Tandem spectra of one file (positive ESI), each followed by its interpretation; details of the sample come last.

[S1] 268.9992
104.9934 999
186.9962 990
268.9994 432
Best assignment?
Likely salt cluster ion: C6H9O6Na4+. Estimated probability 0.97. Observed at 0.4 min.

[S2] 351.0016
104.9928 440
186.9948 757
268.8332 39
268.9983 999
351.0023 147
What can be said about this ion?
Likely salt cluster ion: C8H12O8Na5+. Estimated probability 0.88. Observed at 0.4 min.

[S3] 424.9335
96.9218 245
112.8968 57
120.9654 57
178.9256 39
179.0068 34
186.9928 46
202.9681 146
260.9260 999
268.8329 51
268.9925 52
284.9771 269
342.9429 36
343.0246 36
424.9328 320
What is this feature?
Reads as inorganic or metal-containing ion. Estimated probability 0.80. Observed at 0.4 min.

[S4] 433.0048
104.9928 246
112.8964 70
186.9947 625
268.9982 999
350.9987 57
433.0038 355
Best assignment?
Likely salt cluster ion: C10H15O10Na6+. Estimated probability 0.83. Observed at 0.4 min.

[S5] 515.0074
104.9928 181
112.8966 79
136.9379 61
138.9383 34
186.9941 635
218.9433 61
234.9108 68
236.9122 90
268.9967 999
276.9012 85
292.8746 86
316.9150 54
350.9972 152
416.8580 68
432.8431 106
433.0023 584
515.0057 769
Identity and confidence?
Likely salt cluster ion: C12H18O12Na7+. Estimated probability 0.92. Observed at 0.4 min.

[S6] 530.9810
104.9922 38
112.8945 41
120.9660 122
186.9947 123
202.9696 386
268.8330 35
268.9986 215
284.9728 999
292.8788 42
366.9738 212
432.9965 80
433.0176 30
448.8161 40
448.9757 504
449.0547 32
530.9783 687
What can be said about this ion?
Reads as inorganic or metal-containing ion. Estimated probability 0.80. Observed at 0.4 min.

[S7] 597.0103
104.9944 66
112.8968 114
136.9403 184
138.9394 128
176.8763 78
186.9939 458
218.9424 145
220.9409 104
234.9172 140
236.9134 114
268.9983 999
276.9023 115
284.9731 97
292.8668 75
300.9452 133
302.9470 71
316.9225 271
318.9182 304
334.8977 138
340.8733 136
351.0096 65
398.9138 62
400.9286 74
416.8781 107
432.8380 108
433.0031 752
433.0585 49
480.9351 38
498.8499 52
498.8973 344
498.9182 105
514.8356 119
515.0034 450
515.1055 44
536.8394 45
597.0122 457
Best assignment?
Reads as inorganic or metal-containing ion. A better scan would help confirm this. Estimated probability 0.76. Observed at 0.4 min.

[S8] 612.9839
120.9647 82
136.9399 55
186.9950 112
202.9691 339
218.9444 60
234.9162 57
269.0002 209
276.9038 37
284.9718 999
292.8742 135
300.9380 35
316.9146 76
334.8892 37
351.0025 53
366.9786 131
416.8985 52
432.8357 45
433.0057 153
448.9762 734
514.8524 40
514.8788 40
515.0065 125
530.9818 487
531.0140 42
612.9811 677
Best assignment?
Reads as inorganic or metal-containing ion. Estimated probability 0.80. Observed at 0.4 min.

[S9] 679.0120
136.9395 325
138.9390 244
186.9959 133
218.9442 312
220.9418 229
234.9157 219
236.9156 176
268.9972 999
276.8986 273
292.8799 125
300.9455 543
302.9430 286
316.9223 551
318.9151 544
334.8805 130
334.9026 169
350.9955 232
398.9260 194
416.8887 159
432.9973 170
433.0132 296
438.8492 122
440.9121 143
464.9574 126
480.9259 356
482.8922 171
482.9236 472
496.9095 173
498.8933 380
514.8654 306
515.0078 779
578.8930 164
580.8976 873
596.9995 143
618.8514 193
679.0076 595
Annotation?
Likely salt cluster ion: C16H24O16Na9+. A better scan would help confirm this. Estimated probability 0.85. Observed at 0.4 min.

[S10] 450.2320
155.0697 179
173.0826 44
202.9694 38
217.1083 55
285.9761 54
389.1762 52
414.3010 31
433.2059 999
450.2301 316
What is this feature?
[M+NH4]+ of C20H32O10, probably 1,4,7,14,17,20-hexaoxacyclohexacosane-8,13,21,26-tetrone, O=C1CCCCC(=O)OCCOCCOC(=O)CCCCC(=O)OCCOCCO1. Class: Carboxylic acids and derivatives. Estimated probability 0.73. Observed at 0.4 min.
Peaks:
  m/z 450.2301 C20H36NO10+ (precursor)
  m/z 433.2059 C20H33O10+ loss of NH3
  m/z 217.1083 C10H17O5+
  m/z 155.0697 C8H11O3+
Candidates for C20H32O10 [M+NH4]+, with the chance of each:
  1,4,7,14,17,20-hexaoxacyclohexacosane-8,13,21,26-tetrone, O=C1CCCCC(=O)OCCOCCOC(=O)CCCCC(=O)OCCOCCO1 (0.73)
  none of these (0.27)

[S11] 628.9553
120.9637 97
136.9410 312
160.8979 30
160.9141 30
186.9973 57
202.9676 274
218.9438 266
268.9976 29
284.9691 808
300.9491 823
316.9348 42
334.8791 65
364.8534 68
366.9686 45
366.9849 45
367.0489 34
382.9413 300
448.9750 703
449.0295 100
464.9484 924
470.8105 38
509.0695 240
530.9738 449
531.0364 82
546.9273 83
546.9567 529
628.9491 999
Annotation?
Reads as inorganic or metal-containing ion. Estimated probability 0.80. Observed at 0.4 min.

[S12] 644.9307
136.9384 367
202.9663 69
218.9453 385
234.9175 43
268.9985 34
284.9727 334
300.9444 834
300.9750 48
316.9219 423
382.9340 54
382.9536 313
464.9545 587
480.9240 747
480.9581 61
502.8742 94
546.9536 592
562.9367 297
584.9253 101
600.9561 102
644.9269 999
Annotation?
Reads as inorganic or metal-containing ion. Estimated probability 0.80. Observed at 0.5 min.

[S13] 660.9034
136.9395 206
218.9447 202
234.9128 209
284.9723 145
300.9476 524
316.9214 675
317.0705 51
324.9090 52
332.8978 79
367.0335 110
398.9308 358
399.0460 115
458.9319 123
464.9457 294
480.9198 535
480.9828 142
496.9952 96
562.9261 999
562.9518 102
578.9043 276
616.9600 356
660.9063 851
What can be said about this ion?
Reads as inorganic or metal-containing ion. Estimated probability 0.80. Observed at 0.5 min.

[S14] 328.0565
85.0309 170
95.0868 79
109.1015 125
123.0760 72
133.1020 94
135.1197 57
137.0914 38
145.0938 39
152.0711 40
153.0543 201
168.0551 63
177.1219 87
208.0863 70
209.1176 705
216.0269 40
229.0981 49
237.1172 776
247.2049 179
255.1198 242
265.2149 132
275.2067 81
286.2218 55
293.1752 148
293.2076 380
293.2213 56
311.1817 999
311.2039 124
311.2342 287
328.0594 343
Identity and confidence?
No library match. No confident formula. Low-mass fragments fit 133.1020 C10H13+, 109.1015 C8H13+. Observed at 0.5 min.

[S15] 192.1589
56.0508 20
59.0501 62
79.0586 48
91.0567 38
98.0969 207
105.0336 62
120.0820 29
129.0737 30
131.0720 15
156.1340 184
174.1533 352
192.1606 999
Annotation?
Ion formula probably C9H22NO3+. The call may need more than this one scan. Observed at 0.5 min.

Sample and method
Species: Homo sapiens
Sample: method: positive mode QTOF; material: fasted plasma; clinical group: healthy control
Project: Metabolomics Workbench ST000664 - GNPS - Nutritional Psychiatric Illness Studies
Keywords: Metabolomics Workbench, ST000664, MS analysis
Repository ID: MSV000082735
